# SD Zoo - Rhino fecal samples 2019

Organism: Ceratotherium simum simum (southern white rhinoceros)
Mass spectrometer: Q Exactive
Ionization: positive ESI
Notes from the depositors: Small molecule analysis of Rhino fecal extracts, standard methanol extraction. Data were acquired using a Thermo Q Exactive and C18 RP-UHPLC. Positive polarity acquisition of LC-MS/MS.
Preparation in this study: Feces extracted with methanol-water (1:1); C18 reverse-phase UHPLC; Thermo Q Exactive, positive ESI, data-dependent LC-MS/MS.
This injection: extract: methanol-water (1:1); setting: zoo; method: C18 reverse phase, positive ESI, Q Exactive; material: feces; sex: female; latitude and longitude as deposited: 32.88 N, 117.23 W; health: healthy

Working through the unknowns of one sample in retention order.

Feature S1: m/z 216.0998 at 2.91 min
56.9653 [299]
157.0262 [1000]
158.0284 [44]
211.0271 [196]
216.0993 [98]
Ion formula probably C11H15NNaO2+. This scan alone may not settle the call.

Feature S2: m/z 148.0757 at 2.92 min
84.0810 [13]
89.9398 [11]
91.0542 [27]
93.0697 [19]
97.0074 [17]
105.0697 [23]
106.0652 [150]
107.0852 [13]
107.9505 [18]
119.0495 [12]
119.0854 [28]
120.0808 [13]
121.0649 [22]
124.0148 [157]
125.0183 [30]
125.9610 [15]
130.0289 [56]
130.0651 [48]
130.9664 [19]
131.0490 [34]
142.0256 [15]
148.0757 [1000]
The ion is C9H10NO+.

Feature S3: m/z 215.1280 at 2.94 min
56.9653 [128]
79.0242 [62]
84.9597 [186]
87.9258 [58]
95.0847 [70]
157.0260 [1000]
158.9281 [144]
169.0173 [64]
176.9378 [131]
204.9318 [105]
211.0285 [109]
Ion formula probably C11H19O4+. Another ion of the same compound would help confirm this. Some main peaks are unassigned, so the spectrum may be mixed.

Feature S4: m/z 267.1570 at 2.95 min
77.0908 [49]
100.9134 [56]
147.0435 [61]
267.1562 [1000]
Ion formula probably C13H24NaO4+. May be an in-source fragment.

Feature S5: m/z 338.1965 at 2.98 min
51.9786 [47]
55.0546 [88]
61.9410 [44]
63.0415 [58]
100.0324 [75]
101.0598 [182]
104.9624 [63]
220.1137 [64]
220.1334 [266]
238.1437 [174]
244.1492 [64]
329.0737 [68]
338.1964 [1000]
Ion formula probably C18H28NO5+. This scan alone may not settle the call.
Possible structures for C18H27NO5 [M+H]+ (probability): Neosarranicine, CC=C(C)C(=O)OC1CCN2CCC(COC(=O)C(=CC)CO)C12 10%; 3,6-tigloyloxy-7-hydroxytropane, CC=C(C)C(=O)OC1CC2C(O)C(OC(=O)C(C)=CC)C(C1)N2C 4%; none of these 86%

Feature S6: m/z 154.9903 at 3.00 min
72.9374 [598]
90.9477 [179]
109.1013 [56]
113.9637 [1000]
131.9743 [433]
Reads as inorganic or metal-containing ion.

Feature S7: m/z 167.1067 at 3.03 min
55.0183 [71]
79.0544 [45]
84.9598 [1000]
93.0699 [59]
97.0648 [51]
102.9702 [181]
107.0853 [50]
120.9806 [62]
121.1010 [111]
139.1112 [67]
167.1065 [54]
The ion is C10H15O2+. Some main peaks are unassigned, so the spectrum may be mixed.

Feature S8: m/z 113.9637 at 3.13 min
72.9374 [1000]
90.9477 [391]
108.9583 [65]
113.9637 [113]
Reads as iron adduct ion (FeC2H4NO+).
